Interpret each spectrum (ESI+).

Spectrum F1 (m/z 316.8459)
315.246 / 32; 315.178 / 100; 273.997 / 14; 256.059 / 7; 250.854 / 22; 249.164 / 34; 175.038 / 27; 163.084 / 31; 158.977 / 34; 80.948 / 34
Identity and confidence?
Likely inorganic or metal-containing ion. A better scan would help confirm this. Retention time: 9.7 min.

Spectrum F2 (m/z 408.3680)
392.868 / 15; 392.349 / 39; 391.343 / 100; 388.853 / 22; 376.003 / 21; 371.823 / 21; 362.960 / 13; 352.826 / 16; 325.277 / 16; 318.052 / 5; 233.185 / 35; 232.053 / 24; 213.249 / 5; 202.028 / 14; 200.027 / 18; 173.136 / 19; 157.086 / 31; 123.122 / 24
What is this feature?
Mass differences fit NH3 to 391.343. Best ion formula, uncertain: C22H50NO5+. A better scan would help confirm this. Retention time: 7.4 min.

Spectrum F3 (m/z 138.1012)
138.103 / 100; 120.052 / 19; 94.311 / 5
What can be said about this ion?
Best ion formula, uncertain: C7H12N3+. A better scan would help confirm this. Retention time: 8.9 min.

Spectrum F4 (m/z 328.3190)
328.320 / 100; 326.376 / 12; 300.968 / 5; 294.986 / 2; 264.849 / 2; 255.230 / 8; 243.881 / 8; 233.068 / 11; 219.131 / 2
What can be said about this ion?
Best ion formula, uncertain: C20H42NO2+. A better scan would help confirm this. Retention time: 7.5 min.

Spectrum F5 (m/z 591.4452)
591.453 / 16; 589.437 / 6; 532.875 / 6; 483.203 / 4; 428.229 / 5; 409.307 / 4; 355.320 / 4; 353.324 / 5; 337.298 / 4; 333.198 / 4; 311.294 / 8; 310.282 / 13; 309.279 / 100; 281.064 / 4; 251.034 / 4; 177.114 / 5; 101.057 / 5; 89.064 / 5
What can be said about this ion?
Ion C32H63O9+, likely [M+H]+ of C32H62O9; structure open. Likely class: Fatty Acyls. A better scan would help confirm this. Retention time: 7.7 min.
Possible structures for C32H62O9 [M+H]+ (probability): 0.13 CCCCCCCCC=CCCCCCCCC(=O)OCCOCCOCCOCCOCCOCCOCCO (in silico); 0.87 none of these

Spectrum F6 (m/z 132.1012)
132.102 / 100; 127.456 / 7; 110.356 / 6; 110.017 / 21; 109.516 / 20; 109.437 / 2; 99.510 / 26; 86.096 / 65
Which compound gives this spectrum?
Mass differences fit CH2O2 to 86.096. Composition C6H14NO2+; not identified further. A better scan would help confirm this. Retention time: 9.3 min.

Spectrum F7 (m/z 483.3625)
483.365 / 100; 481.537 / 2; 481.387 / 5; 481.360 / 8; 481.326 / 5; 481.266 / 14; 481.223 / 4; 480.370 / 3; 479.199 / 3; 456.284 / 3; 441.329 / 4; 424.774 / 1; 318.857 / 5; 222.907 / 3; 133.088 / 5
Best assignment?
Composition C26H52NaO6+; not identified further. Another ion of the same compound would help confirm this. Retention time: 8.2 min.

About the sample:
Organism: Homo sapiens
MS platform: maXis
Run details: extract: ethanol-water 1:1; material: facial skin swab; method: C18 reverse phase, ESI positive, maXis; clinical group: healthy
Project: Shiseido skin samples
MassIVE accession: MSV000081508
